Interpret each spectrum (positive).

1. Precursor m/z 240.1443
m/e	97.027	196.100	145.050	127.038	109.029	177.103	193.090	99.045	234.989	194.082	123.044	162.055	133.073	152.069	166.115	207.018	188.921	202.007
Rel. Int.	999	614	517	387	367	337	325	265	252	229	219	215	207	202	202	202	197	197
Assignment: No formula scored well. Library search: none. Retention 28 s.

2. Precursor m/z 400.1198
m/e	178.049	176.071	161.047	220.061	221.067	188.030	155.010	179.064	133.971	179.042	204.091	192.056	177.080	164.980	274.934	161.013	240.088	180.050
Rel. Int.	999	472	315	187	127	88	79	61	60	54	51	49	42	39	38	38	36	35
label	C9H8NO3+	C10H10NO2+	-	C11H10NO4+	-	-	-	-	C2NO6+	-	-	-	-	-	-	-	-	-
Assignment: Best ion formula, uncertain: C17H22NO10+. Retention 91 s.

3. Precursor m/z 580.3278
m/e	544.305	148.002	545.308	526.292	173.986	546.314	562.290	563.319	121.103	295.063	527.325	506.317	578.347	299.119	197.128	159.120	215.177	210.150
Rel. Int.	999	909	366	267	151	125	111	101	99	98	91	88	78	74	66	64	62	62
label	-	-	-	-	C5H4NO4S+	-	-	-	-	C14H15O5S+	-	-	-	-	-	C9H19S+	-	-
Assignment: Best ion formula, uncertain: C29H51NNaO7S+. Retention 301 s.
Possible structures for C29H51NO7S [M+Na]+ (probability): 11% CC(CCC(O)C(C)C(=O)NCCS(=O)(=O)O)C1CCC2C3C(O)CC4CC(O)CCC4(C)C3CCC12C (in silico); 89% not listed

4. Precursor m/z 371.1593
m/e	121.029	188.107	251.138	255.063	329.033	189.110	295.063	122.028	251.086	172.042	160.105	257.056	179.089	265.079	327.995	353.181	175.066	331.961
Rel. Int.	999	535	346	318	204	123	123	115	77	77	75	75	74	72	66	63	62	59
label	C7H5O2+	C12H14NO+	C13H19N2O3+	C15H11O4+	-	-	-	-	-	-	-	C13H9N2O4+	C7H15O5+	C12H13N2O5+	-	-	-	-
Assignment: Best ion formula, uncertain: C20H23N2O5+. Retention 211 s.

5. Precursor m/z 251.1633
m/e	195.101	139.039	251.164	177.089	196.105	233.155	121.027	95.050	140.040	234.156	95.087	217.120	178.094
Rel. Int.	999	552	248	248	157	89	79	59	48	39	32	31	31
label	C11H15O3+ from *c1cc(C(=O)O)cc(C(C)(C)C)c1O	C7H7O3+	C15H23O3+ precursor	C11H13O2+	-	C15H21O2+	C7H5O2+	C6H7O+	-	-	-	-	-
Assignment: Likely 3,5-Di-Tert-Butyl-4-Hydroxybenzoic Acid, CC(C)(C)c1cc(C(=O)O)cc(C(C)(C)C)c1O (C15H22O3, [M+H]+). Retention 330 s.
Possible structures for C15H22O3 [M+H]+ (probability): 71% 3,5-Di-Tert-Butyl-4-Hydroxybenzoic Acid, CC(C)(C)c1cc(C(=O)O)cc(C(C)(C)C)c1O; 29% not listed

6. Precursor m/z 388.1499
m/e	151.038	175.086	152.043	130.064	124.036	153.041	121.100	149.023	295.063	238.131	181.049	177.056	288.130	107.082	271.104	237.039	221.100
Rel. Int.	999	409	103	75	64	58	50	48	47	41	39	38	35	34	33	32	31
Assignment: Ranked ion formulas (unconfirmed): C19H22N3O6+ (score 0.49, explains 93%). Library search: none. Retention 202 s.

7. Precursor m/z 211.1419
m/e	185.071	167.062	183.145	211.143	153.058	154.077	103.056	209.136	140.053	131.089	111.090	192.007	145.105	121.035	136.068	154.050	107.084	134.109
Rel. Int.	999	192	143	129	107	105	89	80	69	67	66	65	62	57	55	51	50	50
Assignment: Best ion formula, uncertain: C11H19N2O2+. This scan alone may not settle the call. Some main peaks are unassigned, so the spectrum may be mixed. Retention 157 s.

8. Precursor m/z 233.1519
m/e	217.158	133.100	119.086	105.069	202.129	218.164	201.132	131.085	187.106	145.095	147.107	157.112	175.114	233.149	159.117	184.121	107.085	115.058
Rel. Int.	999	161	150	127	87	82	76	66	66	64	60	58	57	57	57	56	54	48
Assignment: Composition C15H21O2+; not identified further. Retention 280 s.

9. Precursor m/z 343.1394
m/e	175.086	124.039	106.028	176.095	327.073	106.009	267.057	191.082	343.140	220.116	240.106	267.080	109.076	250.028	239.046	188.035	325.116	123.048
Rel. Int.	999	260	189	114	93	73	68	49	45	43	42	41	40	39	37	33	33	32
label	C10H11N2O+	C6H6NO2+	C6H4NO+	-	-	-	-	C10H11N2O2+	C17H19N4O4+ precursor	-	-	-	C6H9N2+	-	-	-	-	-
Assignment: Best ion formula, uncertain: C17H19N4O4+. Retention 166 s.

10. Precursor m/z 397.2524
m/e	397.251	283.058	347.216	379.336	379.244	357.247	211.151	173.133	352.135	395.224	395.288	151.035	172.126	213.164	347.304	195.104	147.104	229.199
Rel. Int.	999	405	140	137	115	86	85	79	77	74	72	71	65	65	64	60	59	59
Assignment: Best ion formula, uncertain: C20H38NaO6+. This scan alone may not settle the call. Retention 339 s.

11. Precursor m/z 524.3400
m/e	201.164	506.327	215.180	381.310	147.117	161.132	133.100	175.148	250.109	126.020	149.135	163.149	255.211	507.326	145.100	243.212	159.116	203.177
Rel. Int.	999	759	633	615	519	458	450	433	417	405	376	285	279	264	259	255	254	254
label	C15H21+	C29H48NO4S+	C16H23+	-	C11H15+	C12H17+	C10H13+	C13H19+	C10H20NO4S+	-	-	-	-	-	C11H13+	-	C12H15+	-
Assignment: [M+H-H2O]+ of C29H51NO6S; a weak lead is 3alpha,7alpha-dihydroxy-5beta-cholestan-26-oyl taurine, CC(CCCC(C)C1CCC2C3C(O)CC4CC(O)CCC4(C)C3CCC12C)C(=O)NCCS(=O)(=O)O or something close to it. Retention 325 s.
Possible structures for C29H51NO6S [M+H-H2O]+ (probability): 41% 3alpha,7alpha-dihydroxy-5beta-cholestan-26-oyl taurine, CC(CCCC(C)C1CCC2C3C(O)CC4CC(O)CCC4(C)C3CCC12C)C(=O)NCCS(=O)(=O)O; 59% not listed

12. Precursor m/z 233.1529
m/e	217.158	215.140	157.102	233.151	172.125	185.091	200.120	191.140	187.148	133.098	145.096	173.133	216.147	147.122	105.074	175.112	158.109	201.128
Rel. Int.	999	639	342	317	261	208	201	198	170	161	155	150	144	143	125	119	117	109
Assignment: Composition C15H21O2+; not identified further. Retention 241 s.

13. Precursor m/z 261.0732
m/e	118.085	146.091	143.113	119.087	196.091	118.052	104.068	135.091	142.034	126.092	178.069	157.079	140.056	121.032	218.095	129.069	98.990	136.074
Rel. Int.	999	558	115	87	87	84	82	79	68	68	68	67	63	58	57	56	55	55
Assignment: Fragments with one fitting formula: 146.091 C5H12N3O2+, 118.085 C5H12NO2+. No formula scored well. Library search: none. Retention 21 s.

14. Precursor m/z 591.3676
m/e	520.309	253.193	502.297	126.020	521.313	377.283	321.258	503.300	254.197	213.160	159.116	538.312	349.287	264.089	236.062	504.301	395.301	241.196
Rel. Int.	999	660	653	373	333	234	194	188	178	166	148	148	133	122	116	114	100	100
label	C29H46NO5S+	C19H25+	C29H44NO4S+	-	-	-	-	-	-	C11H21N2O2+	C12H15+	-	-	C10H18NO5S+	-	-	C20H43O7+	C18H25+
Assignment: Tentatively CC(CCC(O)C(C)C(=O)NCCS(=O)(=O)O)C1CCC2C3C(O)CC4CC(O)CCC4(C)C3CC(O)C12C (C29H51NO8S, [M+NH4]+). Likely class: Steroids and steroid derivatives. Retention 273 s.
Possible structures for C29H51NO8S [M+NH4]+ (probability): 56% CC(CCC(O)C(C)C(=O)NCCS(=O)(=O)O)C1CCC2C3C(O)CC4CC(O)CCC4(C)C3CC(O)C12C; 44% not listed

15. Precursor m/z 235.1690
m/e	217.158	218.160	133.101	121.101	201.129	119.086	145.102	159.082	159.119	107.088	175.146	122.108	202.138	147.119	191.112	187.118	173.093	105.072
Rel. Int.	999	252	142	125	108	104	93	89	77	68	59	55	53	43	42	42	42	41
label	C15H21O+	-	C10H13+	C9H13+	-	C9H11+	C11H13+	-	-	-	-	-	-	-	-	-	-	-
Assignment: C15H23O2+; most likely C15H22O2 as [M+H]+. No structure assigned. Retention 229 s.

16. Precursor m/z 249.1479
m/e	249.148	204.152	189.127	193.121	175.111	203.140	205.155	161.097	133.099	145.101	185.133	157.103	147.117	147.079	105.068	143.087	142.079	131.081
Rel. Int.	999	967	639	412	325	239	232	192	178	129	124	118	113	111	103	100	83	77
label	C15H21O3+ precursor	-	C13H17O+	C12H17O2+	C12H15O+	-	-	-	-	C11H13+	C14H17+	-	C11H15+	C10H11O+	-	-	-	-
Assignment: C15H21O3+; most likely C15H20O3 as [M+H]+. No structure assigned. Retention 264 s.

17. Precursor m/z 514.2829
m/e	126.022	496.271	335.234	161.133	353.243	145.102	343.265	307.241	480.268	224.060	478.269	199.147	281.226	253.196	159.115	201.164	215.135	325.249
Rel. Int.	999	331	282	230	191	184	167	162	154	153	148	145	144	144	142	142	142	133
label	C2H8NO3S+	C26H42NO6S+	C24H31O+	-	-	C11H13+	-	C23H31+	-	C7H14NO5S+	-	C15H19+	C21H29+	-	-	C15H21+	-	-
Assignment: C26H44NO7S+; most likely C26H43NO7S as [M+H]+. No structure assigned. Retention 248 s.
Possible structures (probability): 13% CC(CC(O)C(=O)NCCS(=O)(=O)O)C1CCC2C3C(=O)CC4CC(O)CCC4(C)C3CCC12C as [M+H]+ (in silico); 4% CC(C=CC(=O)NCCS(=O)(=O)O)C1CCC2C3C(O)C(O)C4CC(O)CCC4(C)C3CCC12C as [M+H]+; 4% CC(CC(O)C(=O)NCCS(=O)(=O)O)C1CC(O)C2C3C(O)CC4CC(O)CCC4(C)C3CCC12C as [M+H-H2O]+; 79% not listed

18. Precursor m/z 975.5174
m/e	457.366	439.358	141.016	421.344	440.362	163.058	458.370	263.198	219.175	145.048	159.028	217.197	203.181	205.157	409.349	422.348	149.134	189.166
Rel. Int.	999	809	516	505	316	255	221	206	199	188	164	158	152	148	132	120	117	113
label	C30H49O3+	C30H47O2+	-	C30H45O+	-	C6H11O5+	-	C17H27O2+	C15H23O+	C6H9O4+	C6H7O5+	-	-	C14H21O+	-	-	-	-
Assignment: C48H79O20+; most likely C48H78O20 as [M+H]+. No structure assigned. Retention 217 s.

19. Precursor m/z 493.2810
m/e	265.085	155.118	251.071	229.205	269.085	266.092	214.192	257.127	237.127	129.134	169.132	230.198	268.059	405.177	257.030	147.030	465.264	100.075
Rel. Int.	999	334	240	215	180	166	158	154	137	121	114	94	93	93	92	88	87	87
label	C17H13O3+	C8H15N2O+	C16H11O3+	-	-	C15H12N3O2+	-	C15H17N2O2+	C17H17O+	-	C9H17N2O+	-	C15H10NO4+	C24H25N2O4+	-	-	-	C5H10NO+
Assignment: C28H37N4O4+; most likely C28H36N4O4 as [M+H]+. No structure assigned. This scan alone may not settle the call. Retention 178 s.
Possible structures for C28H36N4O4 [M+H]+ (probability): 22% O=C1C2c3cc(ccc3OC2c2ccc(O)cc2)C2CC(O)=NCCCN1CCCCNCCCN2; 12% O=C1CC2NCCCNCCCCN(CCCN1)C(=O)C=Cc1ccc(O)c(c1)Oc1ccc2cc1; 12% O=C1CC2NCCCNCCCCN(CCCN1)C(=O)C1c3c(cccc32)OC1c1ccc(O)cc1; 54% not listed

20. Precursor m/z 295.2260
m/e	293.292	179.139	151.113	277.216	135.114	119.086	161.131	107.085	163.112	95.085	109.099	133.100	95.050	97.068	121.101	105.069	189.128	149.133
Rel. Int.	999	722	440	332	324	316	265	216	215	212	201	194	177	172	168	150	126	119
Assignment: Composition C18H31O3+; not identified further. Retention 373 s.

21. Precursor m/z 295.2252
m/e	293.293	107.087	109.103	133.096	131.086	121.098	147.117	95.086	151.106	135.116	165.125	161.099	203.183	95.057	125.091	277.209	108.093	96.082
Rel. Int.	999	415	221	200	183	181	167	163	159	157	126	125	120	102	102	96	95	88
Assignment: Composition C18H31O3+; not identified further. Some main peaks are unassigned, so the spectrum may be mixed. Retention 371 s.

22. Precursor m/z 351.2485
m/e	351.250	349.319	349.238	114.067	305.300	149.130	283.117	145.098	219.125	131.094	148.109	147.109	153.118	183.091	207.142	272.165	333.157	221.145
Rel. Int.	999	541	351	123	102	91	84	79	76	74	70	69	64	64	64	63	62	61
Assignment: Best ion formula, uncertain: C19H36NaO4+. Another ion of the same compound would help confirm this. Retention 363 s.

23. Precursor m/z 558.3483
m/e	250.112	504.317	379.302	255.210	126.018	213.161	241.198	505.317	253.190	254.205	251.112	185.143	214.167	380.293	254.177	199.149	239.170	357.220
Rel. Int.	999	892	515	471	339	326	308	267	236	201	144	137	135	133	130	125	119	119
label	C10H20NO4S+	-	-	C19H27+	C5H4NO3+	C16H21+	C15H29S+	C26H49O7S+	-	-	-	-	-	C26H38NO+	-	C15H19+	-	-
Assignment: [M+H]+ of C29H51NO7S; a weak lead is CC(CCCC(C)C1CCC2C3C(O)CC4CC(O)CCC4(C)C3CC(O)C12C)C(=O)NCCS(=O)(=O)O or something close to it. Likely class: Steroids and steroid derivatives. Retention 294 s.
Possible structures for C29H51NO7S [M+H]+ (probability): 25% CC(CCCC(C)C1CCC2C3C(O)CC4CC(O)CCC4(C)C3CC(O)C12C)C(=O)NCCS(=O)(=O)O; 6% CC(CCCC(C)C1C(O)CC2C3C(O)CC4CC(O)CCC4(C)C3CCC21C)C(=O)NCCS(=O)(=O)O (in silico); 5% CC(CCCC(C)C1CCC2C3C(O)CC4CC(O)CC(O)C4(C)C3CCC12C)C(=O)NCCS(=O)(=O)O; 64% not listed

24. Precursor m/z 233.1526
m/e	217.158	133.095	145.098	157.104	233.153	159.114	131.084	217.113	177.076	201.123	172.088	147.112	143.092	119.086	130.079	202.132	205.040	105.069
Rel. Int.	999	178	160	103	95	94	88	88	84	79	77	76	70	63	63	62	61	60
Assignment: Composition C15H21O2+; not identified further. Retention 246 s.

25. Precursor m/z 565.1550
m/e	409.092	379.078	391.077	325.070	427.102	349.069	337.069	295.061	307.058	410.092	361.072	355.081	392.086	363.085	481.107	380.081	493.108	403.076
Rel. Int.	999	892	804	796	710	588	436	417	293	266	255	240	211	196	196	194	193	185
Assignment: Composition C26H29O14+; not identified further. Some main peaks are unassigned, so the spectrum may be mixed. Retention 178 s.

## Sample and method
Source given for the study: animalia
Mass spectrometer: maXis
Preparation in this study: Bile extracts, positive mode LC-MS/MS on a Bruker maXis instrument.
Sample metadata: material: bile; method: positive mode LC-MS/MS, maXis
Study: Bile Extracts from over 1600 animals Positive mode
